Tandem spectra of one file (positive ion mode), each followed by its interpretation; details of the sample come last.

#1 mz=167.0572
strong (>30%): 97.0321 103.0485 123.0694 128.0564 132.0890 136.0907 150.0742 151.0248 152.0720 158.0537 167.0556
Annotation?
Tentative composition C6H7N4O2+. This scan alone may not settle the call. Much of the strong signal is not assigned to this ion. Retention 3.1 min.

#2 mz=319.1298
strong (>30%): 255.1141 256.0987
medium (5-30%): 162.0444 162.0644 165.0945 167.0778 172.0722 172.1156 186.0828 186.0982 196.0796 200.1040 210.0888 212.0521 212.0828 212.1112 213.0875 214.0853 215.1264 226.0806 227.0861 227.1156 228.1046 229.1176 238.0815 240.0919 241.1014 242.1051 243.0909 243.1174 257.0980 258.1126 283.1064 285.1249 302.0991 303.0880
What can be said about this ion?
Tentative composition C16H19N2O5+. Another ion of the same compound would help confirm this. Retention 3.4 min.
Peaks:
302.0991 = C16H16NO5+
283.1064 = C16H15N2O3+
258.1126 = C15H16NO3+
256.0987 = C15H14NO3+
255.1141 = C15H15N2O2+
214.0853 = C13H12NO2+

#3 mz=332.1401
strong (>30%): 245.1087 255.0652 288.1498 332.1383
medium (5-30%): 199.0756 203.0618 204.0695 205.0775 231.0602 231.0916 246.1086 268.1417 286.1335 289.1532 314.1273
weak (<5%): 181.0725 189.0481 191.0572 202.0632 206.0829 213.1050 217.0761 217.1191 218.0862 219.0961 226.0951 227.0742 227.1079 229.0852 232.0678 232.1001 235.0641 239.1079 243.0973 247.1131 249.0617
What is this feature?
Likely formula C17H18FN3O3 ([M+H]+, ion C17H19FN3O3+). Class: Quinolines and derivatives. Retention 3.4 min.
Peaks:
332.1383 = precursor
314.1273 = C17H17FN3O2+
288.1498 = C16H19FN3O+
286.1335 = C16H17FN3O+
268.1417 = C16H18N3O+

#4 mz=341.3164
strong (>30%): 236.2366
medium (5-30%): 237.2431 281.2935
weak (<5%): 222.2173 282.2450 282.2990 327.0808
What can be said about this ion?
Tentative composition C20H41N2O2+. Retention 3.2 min.
Peaks:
281.2935 = C18H37N2+
236.2366 = C16H30N+

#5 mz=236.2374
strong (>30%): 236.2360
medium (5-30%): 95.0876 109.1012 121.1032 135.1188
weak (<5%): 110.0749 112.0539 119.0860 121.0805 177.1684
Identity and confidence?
Small ions: 109.1012 C8H13+. Retention 3.3 min.

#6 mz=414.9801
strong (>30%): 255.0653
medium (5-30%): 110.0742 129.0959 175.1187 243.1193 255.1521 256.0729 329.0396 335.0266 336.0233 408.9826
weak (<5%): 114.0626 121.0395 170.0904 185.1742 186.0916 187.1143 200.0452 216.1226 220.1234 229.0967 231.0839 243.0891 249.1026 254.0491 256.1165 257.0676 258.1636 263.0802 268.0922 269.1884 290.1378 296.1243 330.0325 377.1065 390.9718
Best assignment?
Mass differences fit SO3 to 335.0266. Formula candidates: C12H17BrKN4O3S+, score 0.29. Retention 3.4 min.

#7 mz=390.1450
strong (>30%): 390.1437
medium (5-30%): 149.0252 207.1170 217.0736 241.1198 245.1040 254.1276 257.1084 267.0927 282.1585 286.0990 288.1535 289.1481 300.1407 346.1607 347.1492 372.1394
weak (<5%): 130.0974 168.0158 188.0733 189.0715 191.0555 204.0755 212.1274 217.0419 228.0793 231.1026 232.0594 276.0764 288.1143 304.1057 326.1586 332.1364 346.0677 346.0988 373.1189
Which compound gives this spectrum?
Tentative composition C19H21FN3O5+. Class: Quinolines and derivatives. Retention 3.0 min.
Peaks:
390.1437 = precursor
373.1189 = C19H18FN2O5+
300.1407 = C18H19FNO2+
267.0927 = C16H12FN2O+
217.0419 = C11H6FN2O2+
204.0755 = C10H10N3O2+
189.0715 = C12H10FO+
149.0252 = C5H6FO4+
130.0974 = C5H12N3O+

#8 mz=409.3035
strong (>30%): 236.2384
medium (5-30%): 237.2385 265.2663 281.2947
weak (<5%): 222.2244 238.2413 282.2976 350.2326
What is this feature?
Tentative composition C21H42N2NaO4+. Another ion of the same compound would help confirm this. Retention 3.3 min.
Peaks:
281.2947 = C18H37N2+
236.2384 = C16H30N+

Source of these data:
Source given for the study: animalia
Acquired on: maXis
Preparation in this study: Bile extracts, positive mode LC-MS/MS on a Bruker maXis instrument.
Method: positive mode LC-MS/MS, maXis
Material: bile
Dataset: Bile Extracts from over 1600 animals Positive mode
